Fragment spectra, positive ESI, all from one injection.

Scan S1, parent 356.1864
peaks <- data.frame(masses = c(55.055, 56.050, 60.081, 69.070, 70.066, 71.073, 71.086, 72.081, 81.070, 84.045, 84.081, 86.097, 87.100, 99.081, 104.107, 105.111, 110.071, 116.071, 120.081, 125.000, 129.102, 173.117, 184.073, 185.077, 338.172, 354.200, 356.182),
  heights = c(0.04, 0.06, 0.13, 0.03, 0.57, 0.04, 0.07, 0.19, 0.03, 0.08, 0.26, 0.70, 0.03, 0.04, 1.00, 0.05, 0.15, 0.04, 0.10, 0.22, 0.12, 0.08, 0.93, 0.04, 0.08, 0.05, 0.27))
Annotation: Small ions: 120.081 C8H10N+, 110.071 C5H8N3+, 104.107 C5H14NO+, 86.097 C5H12N+, 84.081 C5H10N+, 84.045 C4H6NO+, 72.081 C4H10N+, 71.086 C5H11+, 70.066 C4H8N+, 60.081 C3H10N+, 56.050 C3H6N+. Retention 139 s.

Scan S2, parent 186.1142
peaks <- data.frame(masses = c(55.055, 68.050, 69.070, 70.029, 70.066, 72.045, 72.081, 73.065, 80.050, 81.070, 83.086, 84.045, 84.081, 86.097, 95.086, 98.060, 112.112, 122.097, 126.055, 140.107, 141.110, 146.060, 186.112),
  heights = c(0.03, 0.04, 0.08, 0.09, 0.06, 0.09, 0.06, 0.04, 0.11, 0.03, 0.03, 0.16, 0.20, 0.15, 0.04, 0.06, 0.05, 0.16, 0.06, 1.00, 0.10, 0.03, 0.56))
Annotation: Small ions: 122.097 C8H12N+, 112.112 C7H14N+, 98.060 C5H8NO+, 86.097 C5H12N+, 84.081 C5H10N+, 84.045 C4H6NO+, 80.050 C5H6N+, 72.081 C4H10N+, 72.045 C3H6NO+, 70.066 C4H8N+, 70.029 C3H4NO+, 69.070 C5H9+. Retention 139 s.

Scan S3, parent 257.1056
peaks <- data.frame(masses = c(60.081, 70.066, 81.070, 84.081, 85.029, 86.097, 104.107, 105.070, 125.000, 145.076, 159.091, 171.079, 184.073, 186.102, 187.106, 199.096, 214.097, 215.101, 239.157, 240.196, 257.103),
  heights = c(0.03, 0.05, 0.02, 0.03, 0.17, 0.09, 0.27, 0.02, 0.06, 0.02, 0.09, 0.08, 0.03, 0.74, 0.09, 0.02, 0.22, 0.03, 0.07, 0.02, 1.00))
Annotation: Small ions: 104.107 C5H14NO+, 86.097 C5H12N+, 85.029 C4H5O2+, 70.066 C4H8N+. Retention 139 s.

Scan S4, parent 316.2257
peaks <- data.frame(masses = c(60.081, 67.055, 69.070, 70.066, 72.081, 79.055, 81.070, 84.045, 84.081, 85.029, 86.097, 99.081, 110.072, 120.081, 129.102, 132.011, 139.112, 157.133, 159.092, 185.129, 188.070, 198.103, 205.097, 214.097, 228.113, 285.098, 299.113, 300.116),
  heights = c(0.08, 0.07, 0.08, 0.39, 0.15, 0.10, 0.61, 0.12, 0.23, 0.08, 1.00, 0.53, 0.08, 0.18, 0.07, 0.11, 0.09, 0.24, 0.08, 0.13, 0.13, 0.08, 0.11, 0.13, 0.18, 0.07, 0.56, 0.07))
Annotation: Small ions: 120.081 C8H10N+, 99.081 C6H11O+, 86.097 C5H12N+, 85.029 C4H5O2+, 84.081 C5H10N+, 84.045 C4H6NO+, 81.070 C6H9+, 79.055 C6H7+, 72.081 C4H10N+, 70.066 C4H8N+, 69.070 C5H9+, 67.055 C5H7+, 60.081 C3H10N+. Retention 139 s.

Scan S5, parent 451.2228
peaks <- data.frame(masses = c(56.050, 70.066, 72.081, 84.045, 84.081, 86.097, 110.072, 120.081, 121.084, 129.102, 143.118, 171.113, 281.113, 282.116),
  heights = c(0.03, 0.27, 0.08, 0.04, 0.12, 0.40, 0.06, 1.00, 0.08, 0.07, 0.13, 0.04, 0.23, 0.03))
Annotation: Small ions: 120.081 C8H10N+, 86.097 C5H12N+, 84.081 C5H10N+, 72.081 C4H10N+, 70.066 C4H8N+. Retention 139 s.

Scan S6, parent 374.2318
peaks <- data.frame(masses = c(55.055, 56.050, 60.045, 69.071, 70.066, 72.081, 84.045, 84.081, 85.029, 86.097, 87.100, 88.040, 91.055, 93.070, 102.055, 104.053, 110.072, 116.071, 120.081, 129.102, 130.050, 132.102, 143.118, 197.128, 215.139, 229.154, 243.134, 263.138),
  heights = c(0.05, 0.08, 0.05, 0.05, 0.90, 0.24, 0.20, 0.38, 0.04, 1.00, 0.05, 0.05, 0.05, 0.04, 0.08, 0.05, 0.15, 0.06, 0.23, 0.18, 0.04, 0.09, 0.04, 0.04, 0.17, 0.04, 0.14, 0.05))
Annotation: Small ions: 120.081 C8H10N+, 116.071 C5H10NO2+, 102.055 C4H8NO2+, 91.055 C7H7+, 86.097 C5H12N+, 84.081 C5H10N+, 84.045 C4H6NO+, 72.081 C4H10N+, 70.066 C4H8N+, 69.071 C5H9+, 60.045 C2H6NO+, 56.050 C3H6N+. Retention 140 s.

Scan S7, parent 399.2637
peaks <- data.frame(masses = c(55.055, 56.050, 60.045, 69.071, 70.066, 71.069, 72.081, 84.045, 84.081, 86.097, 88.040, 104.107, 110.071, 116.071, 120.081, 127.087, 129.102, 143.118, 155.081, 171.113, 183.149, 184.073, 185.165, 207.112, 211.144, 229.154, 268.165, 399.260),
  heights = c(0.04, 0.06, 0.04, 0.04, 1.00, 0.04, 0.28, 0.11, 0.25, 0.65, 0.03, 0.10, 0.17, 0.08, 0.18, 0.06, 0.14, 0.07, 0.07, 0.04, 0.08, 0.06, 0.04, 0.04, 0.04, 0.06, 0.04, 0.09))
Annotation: Small ions: 120.081 C8H10N+, 116.071 C5H10NO2+, 110.071 C5H8N3+, 104.107 C5H14NO+, 86.097 C5H12N+, 84.081 C5H10N+, 84.045 C4H6NO+, 72.081 C4H10N+, 70.066 C4H8N+, 56.050 C3H6N+. Candidate ion formulas, none certain: C24H35N2O3+ (score 0.43, explains 91%). Retention 141 s.

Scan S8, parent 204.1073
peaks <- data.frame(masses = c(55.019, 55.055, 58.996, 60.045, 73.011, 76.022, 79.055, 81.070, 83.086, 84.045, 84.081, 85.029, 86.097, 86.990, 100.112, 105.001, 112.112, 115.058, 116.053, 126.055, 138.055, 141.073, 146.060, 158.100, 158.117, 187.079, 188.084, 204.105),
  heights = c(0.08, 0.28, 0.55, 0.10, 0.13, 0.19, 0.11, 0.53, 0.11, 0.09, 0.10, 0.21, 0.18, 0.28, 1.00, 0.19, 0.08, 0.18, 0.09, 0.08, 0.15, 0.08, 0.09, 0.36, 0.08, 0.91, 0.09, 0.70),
  annotation = c("C3H3O+", "C4H7+", "C2H3S+", "C2H6NO+", "C3H5S+", "C2H6NS+", "C6H7+", "C6H9+", "C6H11+", "C4H6NO+", "C5H10N+", "C4H5O2+", "C5H12N+", "C3H3OS+", "C6H14N+", "C3H5O2S+ (loss of C6H13N)", "C7H14N+ (loss of C2H4O2S)", "C6H11S+ (loss of C3H7NO2)", "C5H10NS+ (loss of C4H8O2)", "C6H8NO2+ (loss of C3H10S)", NA, "C8H13S+ (loss of CH5NO2)", NA, "C8H16NS+ (loss of CH2O2)", "C8H16NO2+ (loss of CH2S)", "C9H15O2S+ (loss of NH3)", NA, "C9H18NO2S+ precursor"))
Annotation: Ion formula probably C9H18NO2S+. Likely class: Carboxylic acids and derivatives. Retention 142 s.

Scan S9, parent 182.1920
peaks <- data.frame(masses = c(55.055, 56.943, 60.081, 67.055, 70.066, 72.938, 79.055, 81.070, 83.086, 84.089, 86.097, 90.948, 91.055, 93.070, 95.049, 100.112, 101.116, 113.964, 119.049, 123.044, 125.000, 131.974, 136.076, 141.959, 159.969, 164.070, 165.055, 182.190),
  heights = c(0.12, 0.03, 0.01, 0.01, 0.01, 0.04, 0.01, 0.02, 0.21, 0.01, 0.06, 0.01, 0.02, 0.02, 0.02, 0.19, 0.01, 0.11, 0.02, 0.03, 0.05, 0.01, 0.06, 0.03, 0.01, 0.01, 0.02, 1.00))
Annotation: Small ions: 100.112 C6H14N+, 86.097 C5H12N+, 83.086 C6H11+, 81.070 C6H9+, 70.066 C4H8N+, 67.055 C5H7+, 60.081 C3H10N+, 55.055 C4H7+. Retention 142 s.

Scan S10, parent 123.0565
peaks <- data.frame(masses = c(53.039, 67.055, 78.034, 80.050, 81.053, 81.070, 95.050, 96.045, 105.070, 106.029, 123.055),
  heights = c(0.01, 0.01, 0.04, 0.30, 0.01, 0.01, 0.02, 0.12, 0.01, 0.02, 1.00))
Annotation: Precursor loses HCN to 96.045, HNCO to 80.050, CH3NO to 78.034. Small ions: 96.045 C5H6NO+, 95.050 C6H7O+, 80.050 C5H6N+, 78.034 C5H4N+. Retention 142 s.

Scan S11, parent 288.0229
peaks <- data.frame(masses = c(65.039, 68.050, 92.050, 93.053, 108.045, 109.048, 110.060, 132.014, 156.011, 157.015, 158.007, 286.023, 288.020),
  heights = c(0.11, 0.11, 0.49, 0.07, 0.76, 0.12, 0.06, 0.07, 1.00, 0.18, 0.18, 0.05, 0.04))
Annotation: Small ions: 68.050 C4H6N+, 65.039 C5H5+. Retention 142 s.

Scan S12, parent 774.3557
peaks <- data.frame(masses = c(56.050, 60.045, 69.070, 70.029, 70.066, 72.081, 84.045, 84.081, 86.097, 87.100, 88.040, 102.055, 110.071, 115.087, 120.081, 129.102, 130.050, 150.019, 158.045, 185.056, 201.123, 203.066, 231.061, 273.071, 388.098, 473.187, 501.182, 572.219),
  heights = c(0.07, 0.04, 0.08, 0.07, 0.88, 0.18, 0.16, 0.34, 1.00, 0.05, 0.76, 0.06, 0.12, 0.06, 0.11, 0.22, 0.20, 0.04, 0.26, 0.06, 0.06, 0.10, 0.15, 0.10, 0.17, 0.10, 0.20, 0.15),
  annotation = c("C3H6N+", "C2H6NO+", "C5H9+", "C3H4NO+", "C4H8N+", "C4H10N+", "C4H6NO+", "C5H10N+", "C5H12N+", NA, "C3H6NO2+", "C4H8NO2+", "C5H8N3+", "C5H11N2O+", "C8H10N+", "C6H13N2O+", "C5H8NO3+", "C7H4NO3+", "C6H8NO4+", "C7H9N2O4+", "C9H17N2O3+", "C7H11N2O5+", "C8H11N2O6+", NA, NA, NA, NA, NA))
Annotation: Ion C32H52N7O15+, likely [M+H]+ of C32H51N7O15; structure open. A better scan would help confirm this. Retention 143 s.

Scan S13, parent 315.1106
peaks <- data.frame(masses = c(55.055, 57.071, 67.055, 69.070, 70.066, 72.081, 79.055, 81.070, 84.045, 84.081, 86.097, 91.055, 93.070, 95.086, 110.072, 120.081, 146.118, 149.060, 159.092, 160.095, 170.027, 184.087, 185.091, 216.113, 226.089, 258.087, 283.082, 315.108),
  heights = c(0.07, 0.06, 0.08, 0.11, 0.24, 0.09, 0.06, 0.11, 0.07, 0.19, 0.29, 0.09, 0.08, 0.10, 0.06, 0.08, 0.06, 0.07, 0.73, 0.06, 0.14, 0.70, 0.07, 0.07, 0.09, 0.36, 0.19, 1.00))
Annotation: Small ions: 159.092 C10H11N2+, 120.081 C8H10N+, 95.086 C7H11+, 93.070 C7H9+, 91.055 C7H7+, 86.097 C5H12N+, 84.081 C5H10N+, 84.045 C4H6NO+, 81.070 C6H9+, 79.055 C6H7+, 72.081 C4H10N+, 70.066 C4H8N+, 69.070 C5H9+, 67.055 C5H7+, 57.071 C4H9+, 55.055 C4H7+. Retention 143 s.

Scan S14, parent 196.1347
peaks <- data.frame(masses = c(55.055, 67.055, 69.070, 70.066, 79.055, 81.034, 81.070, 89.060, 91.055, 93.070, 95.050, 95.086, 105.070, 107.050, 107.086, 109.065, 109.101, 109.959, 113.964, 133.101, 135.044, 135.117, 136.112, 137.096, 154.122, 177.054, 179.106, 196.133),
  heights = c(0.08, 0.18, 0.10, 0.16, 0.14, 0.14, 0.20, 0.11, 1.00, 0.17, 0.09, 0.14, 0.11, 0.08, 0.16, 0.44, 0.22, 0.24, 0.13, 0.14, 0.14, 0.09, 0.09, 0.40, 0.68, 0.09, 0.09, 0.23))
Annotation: Small ions: 136.112 C9H14N+, 135.117 C10H15+, 133.101 C10H13+, 109.101 C8H13+, 107.086 C8H11+, 107.050 C7H7O+, 105.070 C8H9+, 95.086 C7H11+, 95.050 C6H7O+, 93.070 C7H9+, 91.055 C7H7+, 89.060 C4H9O2+, 81.070 C6H9+, 81.034 C5H5O+, 79.055 C6H7+, 70.066 C4H8N+, 69.070 C5H9+, 67.055 C5H7+, 55.055 C4H7+. Retention 144 s.

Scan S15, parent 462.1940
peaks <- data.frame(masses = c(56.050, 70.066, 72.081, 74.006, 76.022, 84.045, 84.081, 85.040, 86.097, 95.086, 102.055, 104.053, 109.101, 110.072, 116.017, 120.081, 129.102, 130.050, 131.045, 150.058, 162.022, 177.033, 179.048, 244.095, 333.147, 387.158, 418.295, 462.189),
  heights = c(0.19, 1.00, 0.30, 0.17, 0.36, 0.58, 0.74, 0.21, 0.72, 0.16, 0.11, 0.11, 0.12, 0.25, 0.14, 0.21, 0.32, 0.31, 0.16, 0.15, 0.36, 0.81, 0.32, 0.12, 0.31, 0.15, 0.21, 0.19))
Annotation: Small ions: 130.050 C5H8NO3+, 120.081 C8H10N+, 110.072 C5H8N3+, 109.101 C8H13+, 102.055 C4H8NO2+, 95.086 C7H11+, 86.097 C5H12N+, 85.040 C3H5N2O+, 84.081 C5H10N+, 84.045 C4H6NO+, 72.081 C4H10N+, 70.066 C4H8N+, 56.050 C3H6N+. Retention 144 s.

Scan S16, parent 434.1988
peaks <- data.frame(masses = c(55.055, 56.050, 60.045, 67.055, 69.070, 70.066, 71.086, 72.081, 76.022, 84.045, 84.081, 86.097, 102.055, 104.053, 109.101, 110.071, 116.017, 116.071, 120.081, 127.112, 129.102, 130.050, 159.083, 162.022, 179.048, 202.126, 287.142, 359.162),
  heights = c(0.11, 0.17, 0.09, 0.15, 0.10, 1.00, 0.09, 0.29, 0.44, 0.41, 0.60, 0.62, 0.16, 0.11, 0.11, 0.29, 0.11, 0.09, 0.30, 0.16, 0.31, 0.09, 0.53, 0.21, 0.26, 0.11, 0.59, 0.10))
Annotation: Small ions: 130.050 C5H8NO3+, 120.081 C8H10N+, 116.071 C5H10NO2+, 110.071 C5H8N3+, 109.101 C8H13+, 102.055 C4H8NO2+, 86.097 C5H12N+, 84.081 C5H10N+, 84.045 C4H6NO+, 72.081 C4H10N+, 71.086 C5H11+, 70.066 C4H8N+, 69.070 C5H9+, 67.055 C5H7+, 60.045 C2H6NO+, 56.050 C3H6N+, 55.055 C4H7+. Retention 144 s.

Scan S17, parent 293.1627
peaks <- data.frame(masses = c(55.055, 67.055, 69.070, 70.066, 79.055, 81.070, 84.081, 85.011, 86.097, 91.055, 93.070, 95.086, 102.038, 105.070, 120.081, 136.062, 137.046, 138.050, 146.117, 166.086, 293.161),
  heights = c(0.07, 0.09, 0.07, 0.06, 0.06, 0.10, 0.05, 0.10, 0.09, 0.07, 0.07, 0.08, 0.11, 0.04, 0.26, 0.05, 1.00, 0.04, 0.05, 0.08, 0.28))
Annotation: Small ions: 120.081 C8H10N+, 95.086 C7H11+, 93.070 C7H9+, 91.055 C7H7+, 86.097 C5H12N+, 84.081 C5H10N+, 81.070 C6H9+, 79.055 C6H7+, 70.066 C4H8N+, 69.070 C5H9+, 67.055 C5H7+, 55.055 C4H7+. Retention 145 s.

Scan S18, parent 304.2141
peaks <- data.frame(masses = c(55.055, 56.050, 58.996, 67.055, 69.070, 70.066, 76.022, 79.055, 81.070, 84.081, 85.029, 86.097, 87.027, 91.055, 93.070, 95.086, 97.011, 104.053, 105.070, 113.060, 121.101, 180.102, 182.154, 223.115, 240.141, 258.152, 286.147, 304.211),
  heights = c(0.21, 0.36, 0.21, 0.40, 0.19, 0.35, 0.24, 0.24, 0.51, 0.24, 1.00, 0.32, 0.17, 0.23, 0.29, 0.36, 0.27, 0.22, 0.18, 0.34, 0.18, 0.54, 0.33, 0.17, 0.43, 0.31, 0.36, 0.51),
  annotation = c("C4H7+", "C3H6N+", NA, "C5H7+", "C5H9+", "C4H8N+", NA, "C6H7+", "C6H9+", "C5H10N+", "C4H5O2+", "C5H12N+", NA, "C7H7+", "C7H9+", "C7H11+", NA, NA, "C8H9+", "C6H9O2+", "C9H13+", NA, "C11H20NO+", NA, NA, NA, NA, "C15H30NO5+ precursor"))
Annotation: A weak lead: CAR 8:0;O, C15H29NO5, [M+H]+. A better scan would help confirm this. Retention 145 s.

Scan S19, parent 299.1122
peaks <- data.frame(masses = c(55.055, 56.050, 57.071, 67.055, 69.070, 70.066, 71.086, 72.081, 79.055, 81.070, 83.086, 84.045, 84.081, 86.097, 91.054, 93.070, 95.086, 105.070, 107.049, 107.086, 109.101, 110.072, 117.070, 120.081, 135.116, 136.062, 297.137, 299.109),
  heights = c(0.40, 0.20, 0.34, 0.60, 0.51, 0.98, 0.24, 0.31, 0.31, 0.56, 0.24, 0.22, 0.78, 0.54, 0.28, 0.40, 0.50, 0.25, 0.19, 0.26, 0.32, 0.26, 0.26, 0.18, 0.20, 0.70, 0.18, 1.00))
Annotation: Small ions: 135.116 C10H15+, 120.081 C8H10N+, 117.070 C9H9+, 109.101 C8H13+, 107.086 C8H11+, 105.070 C8H9+, 95.086 C7H11+, 93.070 C7H9+, 91.054 C7H7+, 86.097 C5H12N+, 84.081 C5H10N+, 84.045 C4H6NO+, 83.086 C6H11+, 81.070 C6H9+, 79.055 C6H7+, 72.081 C4H10N+, 71.086 C5H11+, 70.066 C4H8N+, 69.070 C5H9+, 67.055 C5H7+, 57.071 C4H9+, 56.050 C3H6N+, 55.055 C4H7+. Retention 145 s.

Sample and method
Sample origin: Mus musculus
Acquired on: Q Exactive Plus
Study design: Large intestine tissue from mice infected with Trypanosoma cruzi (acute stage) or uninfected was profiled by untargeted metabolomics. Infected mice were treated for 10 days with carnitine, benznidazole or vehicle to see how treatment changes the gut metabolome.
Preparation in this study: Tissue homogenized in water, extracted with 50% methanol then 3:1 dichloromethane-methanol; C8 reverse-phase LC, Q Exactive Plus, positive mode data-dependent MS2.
Health: uninfected
Time: 10 days of treatment
Intestine segment position: B
Material: large intestine tissue
Treatment: none (uninfected)
Project: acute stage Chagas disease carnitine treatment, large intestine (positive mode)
